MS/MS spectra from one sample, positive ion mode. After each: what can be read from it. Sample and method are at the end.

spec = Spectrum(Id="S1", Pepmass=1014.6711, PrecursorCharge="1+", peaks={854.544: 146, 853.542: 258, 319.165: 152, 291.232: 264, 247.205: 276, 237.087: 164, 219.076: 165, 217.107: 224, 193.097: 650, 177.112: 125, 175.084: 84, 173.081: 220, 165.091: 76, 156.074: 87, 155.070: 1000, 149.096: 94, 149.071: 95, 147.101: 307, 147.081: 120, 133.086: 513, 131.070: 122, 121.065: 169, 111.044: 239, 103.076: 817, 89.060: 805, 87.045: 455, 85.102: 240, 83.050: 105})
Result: Fragments with one fitting formula: 89.060 C4H9O2+, 87.045 C4H7O2+, 85.102 C6H13+. No confident formula. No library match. RT 443 s.

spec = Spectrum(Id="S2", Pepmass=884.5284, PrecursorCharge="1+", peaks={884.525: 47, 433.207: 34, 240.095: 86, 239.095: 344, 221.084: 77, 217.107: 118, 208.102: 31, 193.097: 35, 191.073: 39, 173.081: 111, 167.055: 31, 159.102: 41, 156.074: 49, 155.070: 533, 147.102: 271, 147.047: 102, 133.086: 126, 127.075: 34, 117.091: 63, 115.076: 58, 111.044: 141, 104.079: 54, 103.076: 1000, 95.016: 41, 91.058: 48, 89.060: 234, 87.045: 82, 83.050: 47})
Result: Fragments with one fitting formula: 89.060 C4H9O2+, 87.045 C4H7O2+. No confident formula. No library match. RT 443 s.

spec = Spectrum(Id="S3", Pepmass=486.3438, PrecursorCharge="1+", peaks={486.343: (133, "C26H48NO7+ precursor"), 447.347: 62, 441.321: (143, "C25H45O6+"), 316.183: 219, 315.180: (1000, "C16H27O6+"), 301.060: 65, 300.062: 92, 299.061: 304, 292.234: 56, 291.232: (248, "C19H31O2+"), 283.029: 58, 247.206: (235, "C17H27O+"), 227.127: (58, "C12H19O4+"), 209.117: (216, "C12H17O3+"), 177.112: 133, 166.094: 75, 165.091: (572, "C10H13O2+"), 147.101: (58, "C7H15O3+"), 147.080: (126, "C10H11O+"), 133.086: 710, 122.068: 87, 121.065: (887, "C8H9O+"), 103.076: (299, "C5H11O2+"), 93.070: (96, "C7H9+"), 89.060: 962, 87.045: (97, "C4H7O2+"), 85.102: (348, "C6H13+"), 83.086: (87, "C6H11+")})
Result: Ion C26H48NO7+, likely [M+NH4]+ of C26H44O7; structure open. RT 443 s.

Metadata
Organism: Homo sapiens
Instrument: Q Exactive
Study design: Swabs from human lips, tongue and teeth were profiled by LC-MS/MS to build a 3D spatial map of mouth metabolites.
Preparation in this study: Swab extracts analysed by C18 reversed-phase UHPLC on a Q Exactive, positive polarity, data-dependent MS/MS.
Material: mouth swab
Method: C18 RP-UHPLC, Q Exactive, positive mode
Title: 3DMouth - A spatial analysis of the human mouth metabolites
